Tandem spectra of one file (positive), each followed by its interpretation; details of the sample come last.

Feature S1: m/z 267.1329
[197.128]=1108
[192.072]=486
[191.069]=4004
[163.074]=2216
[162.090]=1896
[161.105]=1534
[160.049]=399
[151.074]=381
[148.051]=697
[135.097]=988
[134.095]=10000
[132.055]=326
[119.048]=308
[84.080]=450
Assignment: Small ions: 161.105 C10H13N2+, 134.095 C9H12N+. Candidate ion formulas, none certain: C13H19N2O4+ (score 0.50, explains 77%). It comes off at 3.1 min.

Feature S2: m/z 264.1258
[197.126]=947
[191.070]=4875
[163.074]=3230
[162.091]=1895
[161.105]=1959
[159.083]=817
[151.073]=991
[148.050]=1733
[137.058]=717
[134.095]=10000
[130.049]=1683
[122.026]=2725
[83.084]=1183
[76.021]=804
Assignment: Ion C11H22NO4S+, likely [M+H]+ of C11H21NO4S; structure open. Likely class: Carboxylic acids and derivatives. This scan alone may not settle the call. It comes off at 3.1 min.
Peak assignments: 163.074: C10H11O2+ | 162.091: C10H12NO+ | 159.083: C8H15OS+ | 151.073: C9H11O2+ | 137.058: C8H9O2+ | 134.095: C9H12N+ | 130.049: C5H8NO3+ | 122.026: C3H8NO2S+ | 83.084: C6H11+ | 76.021: C2H6NS+

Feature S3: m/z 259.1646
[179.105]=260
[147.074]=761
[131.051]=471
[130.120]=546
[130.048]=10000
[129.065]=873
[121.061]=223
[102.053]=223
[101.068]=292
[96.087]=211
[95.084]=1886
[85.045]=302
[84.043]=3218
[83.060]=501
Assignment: [M+H]+ of C12H22N2O4; a weak lead is 4-methylhexanoylglutamine, CCC(C)CCC(=O)NC(CCC(N)=O)C(=O)O or something close to it. Likely class: Carboxylic acids and derivatives. It comes off at 3.2 min.
Peak assignments: 147.074: C5H11N2O3+ | 130.048: C5H8NO3+ | 129.065: C5H9N2O2+ | 95.084: C7H11+ | 84.043: C4H6NO+ | 83.060: C4H7N2+
Ranked candidates for C12H22N2O4 [M+H]+: Gln-C7:0, CCCCCCC(=O)NC(CCC(N)=O)C(=O)O (0.30) | 4-methylhexanoylglutamine, CCC(C)CCC(=O)NC(CCC(N)=O)C(=O)O (0.14) | CC(C)CCCC(=O)NC(CCC(N)=O)C(=O)O (in silico) (0.04) | none of these (0.52)

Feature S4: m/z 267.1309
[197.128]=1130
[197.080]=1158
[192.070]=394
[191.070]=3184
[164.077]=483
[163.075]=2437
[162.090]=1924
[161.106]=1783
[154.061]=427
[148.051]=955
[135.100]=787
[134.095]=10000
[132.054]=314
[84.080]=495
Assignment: Small ions: 161.106 C10H13N2+, 134.095 C9H12N+. It comes off at 3.2 min.

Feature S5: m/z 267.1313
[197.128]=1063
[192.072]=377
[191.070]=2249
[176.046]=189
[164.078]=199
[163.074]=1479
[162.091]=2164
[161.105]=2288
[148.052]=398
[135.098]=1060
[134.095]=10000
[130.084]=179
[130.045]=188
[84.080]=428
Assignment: Ion formula probably C13H19N2O4+. This spectrum alone may not be enough to confirm it. It comes off at 3.2 min.
Peak assignments: 197.128: C10H17N2O2+ loss of C3H2O2 | 191.070: C11H11O3+ loss of C2H8N2O | 163.074: C10H11O2+ | 161.105: C10H13N2+ | 134.095: C9H12N+ | 84.080: C5H10N+
Ranked candidates for C13H18N2O4 [M+H]+: COC(=O)c1cc(NC(CC(C)C)C(=O)O)ccn1 (0.12) | COC(=O)c1ccc(NC(CC(C)C)C(=O)O)cn1 (in silico) (0.11) | none of these (0.77)

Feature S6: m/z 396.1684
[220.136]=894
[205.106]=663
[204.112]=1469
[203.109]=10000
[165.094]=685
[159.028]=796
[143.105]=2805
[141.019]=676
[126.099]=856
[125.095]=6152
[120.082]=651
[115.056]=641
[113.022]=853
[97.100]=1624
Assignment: Ion formula probably C16H30NO8S+. It comes off at 3.3 min.
Peak assignments: 205.106: C9H17O5+ | 203.109: C10H19O2S+ | 159.028: C6H7O5+ | 143.105: C8H15O2+ | 125.095: C8H13O+ | 115.056: C6H11S+ | 113.022: C5H5O3+ | 97.100: C7H13+

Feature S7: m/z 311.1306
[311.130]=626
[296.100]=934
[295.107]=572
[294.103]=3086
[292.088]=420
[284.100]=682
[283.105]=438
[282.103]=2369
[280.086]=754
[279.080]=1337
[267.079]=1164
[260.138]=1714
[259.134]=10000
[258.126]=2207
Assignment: [M+H]+ of C19H19ClN2, probably Desloratadine, Clc1ccc2c(c1)CCc1cccnc1C2=C1CCNCC1. Likely class: Benzazepines. It comes off at 3.3 min.
Peak assignments: 311.130: precursor | 294.103: C19H17ClN+ loss of NH3 | 282.103: C18H17ClN+ loss of CH3N | 280.086: C18H15ClN+ loss of CH5N | 279.080: C18H14ClN+• | 267.079: C17H14ClN+• | 259.134: C19H17N+•
Ranked candidates for C19H19ClN2 [M+H]+: Desloratadine, Clc1ccc2c(c1)CCc1cccnc1C2=C1CCNCC1 (0.83) | Clc1ccc2c(c1)CCc1ccncc1C2=C1CCNCC1 (0.04) | none of these (0.13)

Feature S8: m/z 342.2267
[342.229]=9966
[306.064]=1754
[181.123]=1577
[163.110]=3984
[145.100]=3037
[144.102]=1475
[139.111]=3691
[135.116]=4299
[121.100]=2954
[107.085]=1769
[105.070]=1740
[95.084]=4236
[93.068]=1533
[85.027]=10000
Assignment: Candidate ion formulas, none certain: C18H32NO5+ (score 0.72, explains 78%). Assuming C18H32NO5+: assigned ions: 163.110 C11H15O+, 145.100 C11H13+, 139.111 C9H15O+, 135.116 C10H15+, 121.100 C9H13+, 107.085 C8H11+, 105.070 C8H9+, 95.084 C7H11+, 93.068 C7H9+, 85.027 C4H5O2+. It comes off at 3.4 min.

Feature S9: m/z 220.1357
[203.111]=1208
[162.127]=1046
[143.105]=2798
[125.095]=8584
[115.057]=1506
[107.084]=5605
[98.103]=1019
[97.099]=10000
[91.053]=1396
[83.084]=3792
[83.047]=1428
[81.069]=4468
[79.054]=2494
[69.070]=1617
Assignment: Ion formula probably C10H22NO2S+. This spectrum alone may not be enough to confirm it. It comes off at 3.5 min.
Peak assignments: 143.105: C8H15O2+ loss of C2H7NS | 125.095: C8H13O+ loss of C2H9NOS | 115.057: C6H11S+ | 107.084: C8H11+ | 97.099: C7H13+ | 91.053: C7H7+ | 83.084: C6H11+ | 81.069: C6H9+ | 79.054: C6H7+

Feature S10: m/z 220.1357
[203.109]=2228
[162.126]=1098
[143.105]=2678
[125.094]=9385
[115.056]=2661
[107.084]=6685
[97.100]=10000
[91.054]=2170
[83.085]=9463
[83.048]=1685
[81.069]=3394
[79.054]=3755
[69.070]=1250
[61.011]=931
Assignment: Ion formula probably C10H22NO2S+. This spectrum alone may not be enough to confirm it. It comes off at 3.5 min.
Peak assignments: 203.109: C10H19O2S+ loss of NH3 | 143.105: C8H15O2+ loss of C2H7NS | 125.094: C8H13O+ loss of C2H9NOS | 115.056: C6H11S+ | 107.084: C8H11+ | 97.100: C7H13+ | 91.054: C7H7+ | 83.085: C6H11+ | 83.048: C5H7O+ | 81.069: C6H9+ | 79.054: C6H7+ | 69.070: C5H9+ | 61.011: C2H5S+

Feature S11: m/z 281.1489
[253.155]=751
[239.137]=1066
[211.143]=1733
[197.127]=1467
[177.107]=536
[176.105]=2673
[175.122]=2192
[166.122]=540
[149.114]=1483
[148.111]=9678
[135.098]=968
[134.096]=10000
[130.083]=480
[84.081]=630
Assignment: Ion C14H21N2O4+, likely [M+H]+ of C14H20N2O4; structure open. It comes off at 3.5 min.
Peak assignments: 239.137: C12H19N2O3+ loss of C2H2O | 211.143: C11H19N2O2+ loss of C3H2O2 | 197.127: C10H17N2O2+ loss of C4H4O2 | 176.105: C11H14NO+ | 175.122: C11H15N2+ | 166.122: C10H16NO+ | 148.111: C10H14N+ | 134.096: C9H12N+ | 84.081: C5H10N+
Ranked candidates for C14H20N2O4 [M+H]+: CC(=O)NC(CCCCn1c(C)ccc1C=O)C(=O)O (in silico) (0.17) | none of these (0.83)

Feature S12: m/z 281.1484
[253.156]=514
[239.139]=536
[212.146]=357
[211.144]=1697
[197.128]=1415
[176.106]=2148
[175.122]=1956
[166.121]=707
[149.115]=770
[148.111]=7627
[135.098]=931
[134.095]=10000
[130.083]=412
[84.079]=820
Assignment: Ion C14H21N2O4+, likely [M+H]+ of C14H20N2O4; structure open. It comes off at 3.5 min.
Peak assignments: 176.106: C11H14NO+ | 175.122: C11H15N2+ | 166.121: C10H16NO+ | 148.111: C10H14N+ | 134.095: C9H12N+ | 84.079: C5H10N+
Ranked candidates for C14H20N2O4 [M+H]+: CC(=O)NC(CCCCn1c(C)ccc1C=O)C(=O)O (in silico) (0.17) | none of these (0.83)

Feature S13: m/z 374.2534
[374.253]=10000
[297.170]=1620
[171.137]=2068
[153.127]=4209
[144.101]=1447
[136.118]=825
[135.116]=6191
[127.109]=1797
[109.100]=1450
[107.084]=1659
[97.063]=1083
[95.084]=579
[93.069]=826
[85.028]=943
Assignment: Ion C19H36NO6+, likely [M+H]+ of C19H35NO6; structure open. It comes off at 3.7 min.
Peak assignments: 374.253: precursor | 171.137: C10H19O2+ | 153.127: C10H17O+ | 144.101: C7H14NO2+ | 135.116: C10H15+ | 109.100: C8H13+ | 107.084: C8H11+ | 97.063: C6H9O+ | 95.084: C7H11+ | 93.069: C7H9+ | 85.028: C4H5O2+
Ranked candidates for C19H35NO6 [M+H]+: CCCCCC(O)C1CCC(CC(=O)OC(CC(=O)[O-])C[N+](C)(C)C)O1 (in silico) (0.12) | none of these (0.88)

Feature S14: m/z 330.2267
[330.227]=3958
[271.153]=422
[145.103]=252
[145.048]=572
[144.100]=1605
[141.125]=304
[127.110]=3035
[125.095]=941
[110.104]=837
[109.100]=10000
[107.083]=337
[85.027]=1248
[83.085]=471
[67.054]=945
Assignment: Ion C17H32NO5+, likely [M+H]+ of C17H31NO5; structure open. It comes off at 3.7 min.
Peak assignments: 330.227: precursor | 271.153: C14H23O5+ loss of C3H9N | 145.048: C6H9O4+ | 144.100: C7H14NO2+ | 127.110: C8H15O+ | 125.095: C8H13O+ | 109.100: C8H13+ | 85.027: C4H5O2+ | 83.085: C6H11+ | 67.054: C5H7+

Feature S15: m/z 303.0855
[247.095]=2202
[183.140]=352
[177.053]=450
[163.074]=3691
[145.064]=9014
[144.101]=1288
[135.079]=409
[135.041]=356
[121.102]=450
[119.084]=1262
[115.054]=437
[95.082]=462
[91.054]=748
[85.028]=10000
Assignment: Ion formula probably C16H15O6+. It comes off at 3.7 min.
Peak assignments: 247.095: C14H15O4+ loss of C2O2 | 177.053: C10H9O3+ | 163.074: C10H11O2+ | 145.064: C10H9O+ | 135.079: C9H11O+ | 119.084: C9H11+ | 91.054: C7H7+ | 85.028: C4H5O2+

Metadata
Species: Homo sapiens
MS platform: maXis
Sample metadata: material: urine; treatment: flash freeze
Data set: Urine Storage Study 5.16.22
